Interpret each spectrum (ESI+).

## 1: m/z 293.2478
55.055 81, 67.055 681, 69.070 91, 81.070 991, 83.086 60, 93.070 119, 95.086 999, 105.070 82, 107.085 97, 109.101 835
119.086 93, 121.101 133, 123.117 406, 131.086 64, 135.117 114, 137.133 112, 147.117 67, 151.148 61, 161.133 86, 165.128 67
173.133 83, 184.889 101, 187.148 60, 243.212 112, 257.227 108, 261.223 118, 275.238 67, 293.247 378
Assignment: A weak lead: FA 18:3 methyl ester, C19H32O2, [M+H]+. Retention 11.5 min.
Peak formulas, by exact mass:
- 55.055 C4H7+
- 67.055 C5H7+
- 69.070 C5H9+
- 81.070 C6H9+
- 83.086 C6H11+
- 93.070 C7H9+
- 95.086 C7H11+
- 105.070 C8H9+
- 107.085 C8H11+
- 109.101 C8H13+
- 119.086 C9H11+
- 121.101 C9H13+
- 123.117 C9H15+
- 131.086 C10H11+
- 135.117 C10H15+
- 137.133 C10H17+
- 147.117 C11H15+
- 151.148 C11H19+
- 161.133 C12H17+
- 165.128 C11H17O+
- 243.212 C18H27+
- 257.227 C19H29+
- 261.223 C18H29O+
- 275.238 C19H31O+
- 293.247 C19H33O2+ (precursor)

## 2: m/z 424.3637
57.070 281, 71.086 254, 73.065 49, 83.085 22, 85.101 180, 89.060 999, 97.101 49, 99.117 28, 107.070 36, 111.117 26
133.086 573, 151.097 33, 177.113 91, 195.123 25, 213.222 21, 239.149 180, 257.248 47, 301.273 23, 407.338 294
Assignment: [M+NH4]+ of C22H46O6; probably Laureth-5, CCCCCCCCCCCCOCCOCCOCCOCCOCCO or a near isomer. Likely class: Organooxygen compounds. Retention 11.5 min.
Peak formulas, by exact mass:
- 57.070 C4H9+
- 71.086 C5H11+
- 73.065 C4H9O+
- 85.101 C6H13+
- 97.101 C7H13+
- 239.149 C10H23O6+
- 407.338 C22H47O6+
Ranked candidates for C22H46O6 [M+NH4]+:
- Laureth-5, CCCCCCCCCCCCOCCOCCOCCOCCOCCO, p=80%
- something else, p=20%

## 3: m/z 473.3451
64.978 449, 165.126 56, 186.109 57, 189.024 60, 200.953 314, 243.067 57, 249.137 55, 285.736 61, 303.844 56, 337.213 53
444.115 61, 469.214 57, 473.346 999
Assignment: The ion is C24H50NaO7+. Another ion of the same compound would help confirm this. Retention 11.6 min.

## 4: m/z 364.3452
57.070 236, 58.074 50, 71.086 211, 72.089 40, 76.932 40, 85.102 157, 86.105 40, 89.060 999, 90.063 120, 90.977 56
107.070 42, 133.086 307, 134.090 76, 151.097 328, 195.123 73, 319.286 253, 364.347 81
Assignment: Tentatively 2-[2-(2-tetradecoxyethoxy)ethoxy]ethanol, CCCCCCCCCCCCCCOCCOCCOCCO or a related isomer (C20H42O4, [M+NH4]+). Likely class: Organooxygen compounds. Retention 11.6 min.
Peak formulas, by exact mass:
- 57.070 C4H9+
- 71.086 C5H11+
- 85.102 C6H13+
- 107.070 C4H11O3+
- 151.097 C6H15O4+
- 319.286 C18H39O4+
Ranked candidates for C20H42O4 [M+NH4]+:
- 2-[2-(2-tetradecoxyethoxy)ethoxy]ethanol, CCCCCCCCCCCCCCOCCOCCOCCO, p=50%
- something else, p=50%

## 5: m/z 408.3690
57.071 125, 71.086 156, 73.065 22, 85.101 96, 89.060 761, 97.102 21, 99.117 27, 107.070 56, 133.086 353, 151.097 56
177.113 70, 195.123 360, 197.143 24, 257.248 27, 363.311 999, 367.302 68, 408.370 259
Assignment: [M+NH4]+ of C22H46O5; probably 2-[2-[2-(2-tetradecoxyethoxy)ethoxy]ethoxy]ethanol, CCCCCCCCCCCCCCOCCOCCOCCOCCO or a near isomer. Likely class: Organooxygen compounds. Retention 11.6 min.
Peak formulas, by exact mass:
- 57.071 C4H9+
- 71.086 C5H11+
- 85.101 C6H13+
- 107.070 C4H11O3+
- 151.097 C6H15O4+
- 195.123 C8H19O5+
- 363.311 C20H43O5+
- 408.370 C22H50NO5+ (precursor)
Ranked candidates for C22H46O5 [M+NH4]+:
- 2-[2-[2-(2-tetradecoxyethoxy)ethoxy]ethoxy]ethanol, CCCCCCCCCCCCCCOCCOCCOCCOCCO, p=70%
- something else, p=30%

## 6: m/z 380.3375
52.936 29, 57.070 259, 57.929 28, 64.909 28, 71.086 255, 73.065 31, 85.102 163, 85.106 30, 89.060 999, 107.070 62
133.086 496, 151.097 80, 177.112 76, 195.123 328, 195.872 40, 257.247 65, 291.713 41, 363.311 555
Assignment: [M+NH4]+ of C20H42O5; probably 3,6,9,12-Tetraoxatetracosan-1-ol, CCCCCCCCCCCCOCCOCCOCCOCCO or a near isomer. Likely class: Organooxygen compounds. Retention 11.6 min.
Peak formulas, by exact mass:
- 57.070 C4H9+
- 71.086 C5H11+
- 85.102 C6H13+
- 107.070 C4H11O3+
- 151.097 C6H15O4+
- 195.123 C8H19O5+
- 363.311 C20H43O5+
Ranked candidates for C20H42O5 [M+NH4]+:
- 3,6,9,12-Tetraoxatetracosan-1-ol, CCCCCCCCCCCCOCCOCCOCCOCCO, p=79%
- 2-[2-[2-[2-(5-methylundecoxy)ethoxy]ethoxy]ethoxy]ethanol, CCCCCCC(C)CCCCOCCOCCOCCOCCO, p=5%
- something else, p=16%

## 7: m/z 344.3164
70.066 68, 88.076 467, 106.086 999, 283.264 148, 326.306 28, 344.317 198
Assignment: [M+H]+ of C20H41NO3; probably N,N-bis(2-hydroxyethyl)hexadecanamide, CCCCCCCCCCCCCCCC(=O)N(CCO)CCO or a near isomer. Likely class: Fatty Acyls. Retention 11.6 min.
Peak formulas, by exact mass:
- 70.066 C4H8N+
- 88.076 C4H10NO+
- 106.086 C4H12NO2+
- 283.264 C18H35O2+
- 344.317 C20H42NO3+ (precursor)
Ranked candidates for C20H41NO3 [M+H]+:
- N,N-bis(2-hydroxyethyl)hexadecanamide, CCCCCCCCCCCCCCCC(=O)N(CCO)CCO, p=78%
- something else, p=22%

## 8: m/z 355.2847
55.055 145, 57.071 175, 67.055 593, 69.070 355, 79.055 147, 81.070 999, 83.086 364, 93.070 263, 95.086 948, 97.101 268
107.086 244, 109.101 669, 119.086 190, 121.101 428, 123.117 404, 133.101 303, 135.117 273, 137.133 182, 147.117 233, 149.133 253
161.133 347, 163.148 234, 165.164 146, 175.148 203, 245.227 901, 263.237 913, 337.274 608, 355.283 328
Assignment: C21H39O4+; most likely C21H38O4 as [M+H]+. No structure assigned. Retention 11.6 min.
Peak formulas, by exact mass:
- 55.055 C4H7+
- 57.071 C4H9+
- 67.055 C5H7+
- 69.070 C5H9+
- 79.055 C6H7+
- 81.070 C6H9+
- 83.086 C6H11+
- 93.070 C7H9+
- 95.086 C7H11+
- 97.101 C7H13+
- 107.086 C8H11+
- 109.101 C8H13+
- 119.086 C9H11+
- 121.101 C9H13+
- 123.117 C9H15+
- 133.101 C10H13+
- 135.117 C10H15+
- 137.133 C10H17+
- 147.117 C11H15+
- 149.133 C11H17+
- 161.133 C12H17+
- 163.148 C12H19+
- 165.164 C12H21+
- 175.148 C13H19+
- 245.227 C18H29+
- 263.237 C18H31O+
- 337.274 C21H37O3+
- 355.283 C21H39O4+ (precursor)

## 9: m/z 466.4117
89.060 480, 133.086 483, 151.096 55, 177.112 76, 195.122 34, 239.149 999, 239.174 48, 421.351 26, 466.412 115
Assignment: C25H56NO6+; most likely C25H52O6 as [M+NH4]+. No structure assigned. Retention 11.7 min.
Peak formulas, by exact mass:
- 151.096 C6H15O4+
- 239.149 C10H23O6+
- 466.412 C25H56NO6+ (precursor)
Ranked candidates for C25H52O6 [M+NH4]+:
- CCCCCCCCCCCCCCCOCCOCCOCCOCCOCCO, p=29%
- CCCCCCCCCCCCCC(C)OCCOCCOCCOCCOCCO (in silico), p=6%
- something else, p=65%

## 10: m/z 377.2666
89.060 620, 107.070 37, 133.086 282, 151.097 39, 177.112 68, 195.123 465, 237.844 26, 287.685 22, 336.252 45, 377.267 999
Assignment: Probably MG 18:2, C21H38O4, as [M+Na]+. Another ion of the same compound would help confirm this. Retention 11.7 min.
Peak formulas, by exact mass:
- 107.070 C4H11O3+
- 151.097 C6H15O4+
- 377.267 C21H38NaO4+ (precursor)

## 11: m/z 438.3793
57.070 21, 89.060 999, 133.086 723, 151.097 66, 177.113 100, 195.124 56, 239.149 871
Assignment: C23H52NO6+; most likely C23H48O6 as [M+NH4]+. No structure assigned. Likely class: Organooxygen compounds. Retention 11.7 min.
Peak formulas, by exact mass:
- 151.097 C6H15O4+
- 195.124 C8H19O5+
- 239.149 C10H23O6+
Ranked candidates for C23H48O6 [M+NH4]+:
- 2-[2-[2-[2-(2-tridecoxyethoxy)ethoxy]ethoxy]ethoxy]ethanol, CCCCCCCCCCCCCOCCOCCOCCOCCOCCO, p=20%
- CCCCCCCCCCCC(C)OCCOCCOCCOCCOCCO (in silico), p=11%
- something else, p=69%

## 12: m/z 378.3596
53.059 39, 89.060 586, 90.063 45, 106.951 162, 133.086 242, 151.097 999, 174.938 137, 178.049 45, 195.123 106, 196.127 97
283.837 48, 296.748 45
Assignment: Ion formula probably C21H48NO4+. Retention 11.7 min.
Peak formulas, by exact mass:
- 151.097 C6H15O4+
Ranked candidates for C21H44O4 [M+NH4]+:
- 2-[2-(2-pentadecoxyethoxy)ethoxy]ethanol, CCCCCCCCCCCCCCCOCCOCCOCCO, p=21%
- something else, p=79%

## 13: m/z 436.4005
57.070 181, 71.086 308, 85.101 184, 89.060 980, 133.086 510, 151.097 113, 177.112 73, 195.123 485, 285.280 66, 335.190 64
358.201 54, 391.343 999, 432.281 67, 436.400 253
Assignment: Tentatively 2-[2-[2-(2-hexadecoxyethoxy)ethoxy]ethoxy]ethanol, CCCCCCCCCCCCCCCCOCCOCCOCCOCCO or a related isomer (C24H50O5, [M+NH4]+). Likely class: Organooxygen compounds. Retention 12.0 min.
Peak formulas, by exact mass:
- 57.070 C4H9+
- 71.086 C5H11+
- 85.101 C6H13+
- 151.097 C6H15O4+
- 195.123 C8H19O5+
- 391.343 C22H47O5+
- 436.400 C24H54NO5+ (precursor)
Ranked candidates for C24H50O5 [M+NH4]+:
- 2-[2-[2-(2-hexadecoxyethoxy)ethoxy]ethoxy]ethanol, CCCCCCCCCCCCCCCCOCCOCCOCCOCCO, p=58%
- something else, p=42%

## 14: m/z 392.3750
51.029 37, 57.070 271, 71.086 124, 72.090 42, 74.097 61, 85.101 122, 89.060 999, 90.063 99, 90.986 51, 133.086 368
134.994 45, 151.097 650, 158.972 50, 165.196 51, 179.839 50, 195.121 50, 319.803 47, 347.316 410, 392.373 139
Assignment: Tentatively 2-[2-(2-hexadecoxyethoxy)ethoxy]ethanol, CCCCCCCCCCCCCCCCOCCOCCOCCO or a related isomer (C22H46O4, [M+NH4]+). Likely class: Organooxygen compounds. Retention 12.0 min.
Peak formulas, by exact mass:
- 57.070 C4H9+
- 71.086 C5H11+
- 85.101 C6H13+
- 151.097 C6H15O4+
- 347.316 C20H43O4+
- 392.373 C22H50NO4+ (precursor)
Ranked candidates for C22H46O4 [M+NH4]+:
- 2-[2-(2-hexadecoxyethoxy)ethoxy]ethanol, CCCCCCCCCCCCCCCCOCCOCCOCCO, p=65%
- something else, p=35%

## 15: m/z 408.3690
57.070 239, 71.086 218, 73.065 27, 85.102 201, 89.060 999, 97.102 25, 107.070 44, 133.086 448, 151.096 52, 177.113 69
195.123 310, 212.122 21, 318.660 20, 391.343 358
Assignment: Tentatively 2-[2-[2-(2-tetradecoxyethoxy)ethoxy]ethoxy]ethanol, CCCCCCCCCCCCCCOCCOCCOCCOCCO or a related isomer (C22H46O5, [M+NH4]+). Likely class: Organooxygen compounds. Retention 12.0 min.
Peak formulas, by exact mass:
- 57.070 C4H9+
- 71.086 C5H11+
- 85.102 C6H13+
- 107.070 C4H11O3+
- 151.096 C6H15O4+
- 195.123 C8H19O5+
- 391.343 C22H47O5+
Ranked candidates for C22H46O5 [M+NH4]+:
- 2-[2-[2-(2-tetradecoxyethoxy)ethoxy]ethoxy]ethanol, CCCCCCCCCCCCCCOCCOCCOCCOCCO, p=40%
- something else, p=60%

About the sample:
Instrument: Q Exactive
Study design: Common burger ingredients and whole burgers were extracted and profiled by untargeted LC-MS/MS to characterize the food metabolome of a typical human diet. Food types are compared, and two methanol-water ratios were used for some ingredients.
Material: Fries
Extract: methanol-water 1:1
Method: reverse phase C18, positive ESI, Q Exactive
Study: Burger ingredients common human diet
